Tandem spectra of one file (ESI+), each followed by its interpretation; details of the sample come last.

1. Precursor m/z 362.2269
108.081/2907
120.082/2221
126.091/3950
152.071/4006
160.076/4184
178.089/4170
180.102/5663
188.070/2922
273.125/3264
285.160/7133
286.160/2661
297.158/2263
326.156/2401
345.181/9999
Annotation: Low-mass fragments fit 152.071 C8H10NO2+, 108.081 C7H10N+. RT = 283 s

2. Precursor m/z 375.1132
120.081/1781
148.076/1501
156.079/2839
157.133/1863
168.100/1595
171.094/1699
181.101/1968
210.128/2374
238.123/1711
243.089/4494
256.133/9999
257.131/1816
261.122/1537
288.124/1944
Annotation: Candidate ion formulas, none certain: C17H19N4O4S+ (87% of fragment height). Low-mass fragments fit 120.081 C8H10N+. Possible markers: 120.081 (phenylalanine immonium). RT = 292 s

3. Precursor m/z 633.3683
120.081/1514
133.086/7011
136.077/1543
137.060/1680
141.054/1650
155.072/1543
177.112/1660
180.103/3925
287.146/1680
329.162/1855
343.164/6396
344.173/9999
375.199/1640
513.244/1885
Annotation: Low-mass fragments fit 120.081 C8H10N+. Possible markers: 120.081 (phenylalanine immonium). RT = 293 s

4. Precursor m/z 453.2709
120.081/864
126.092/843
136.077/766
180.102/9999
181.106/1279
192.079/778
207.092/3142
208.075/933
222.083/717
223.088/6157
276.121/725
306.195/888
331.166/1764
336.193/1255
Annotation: Low-mass fragments fit 120.081 C8H10N+. RT = 280 s

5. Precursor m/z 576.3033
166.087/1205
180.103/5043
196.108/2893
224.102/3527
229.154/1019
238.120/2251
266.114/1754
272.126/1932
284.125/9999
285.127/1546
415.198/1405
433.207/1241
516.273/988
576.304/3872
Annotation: Unassigned. RT = 280 s

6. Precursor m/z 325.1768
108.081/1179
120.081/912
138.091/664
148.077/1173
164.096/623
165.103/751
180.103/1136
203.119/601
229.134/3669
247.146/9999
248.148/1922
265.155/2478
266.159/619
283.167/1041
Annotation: Best ion formula, uncertain: C16H25N2O5+. Confidence 0.81. RT = 289 s.
Peak formulas, by exact mass: m/z 108.081 C7H10N+; m/z 120.081 C8H10N+; m/z 138.091 C8H12NO+; m/z 165.103 C9H13N2O+; m/z 203.119 C12H15N2O+; m/z 229.134 C14H17N2O+ (loss of C2H8O4); m/z 247.146 C14H19N2O2+ (loss of C2H6O3); m/z 265.155 C14H21N2O3+ (loss of C2H4O2); m/z 283.167 C14H23N2O4+ (loss of C2H2O)

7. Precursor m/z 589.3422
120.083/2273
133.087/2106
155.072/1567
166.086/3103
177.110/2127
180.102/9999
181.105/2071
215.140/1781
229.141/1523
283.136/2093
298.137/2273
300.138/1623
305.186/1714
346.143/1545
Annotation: Low-mass fragments fit 133.087 C6H13O3+. Possible markers: 133.087 (polyethylene glycol unit). RT = 288 s

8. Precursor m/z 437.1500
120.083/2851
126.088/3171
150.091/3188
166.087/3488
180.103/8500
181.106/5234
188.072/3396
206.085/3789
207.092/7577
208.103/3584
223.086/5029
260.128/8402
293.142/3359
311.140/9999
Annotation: Composition C22H22ClN6O2+; not identified further. Another ion of the same compound would help confirm this. RT = 292 s

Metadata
Organism: Homo sapiens
Acquired on: maXis
Study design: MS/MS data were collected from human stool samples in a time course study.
Method: maXis instrument, MS/MS
Material: stool
Data set: Human Stool Study from Human Stool
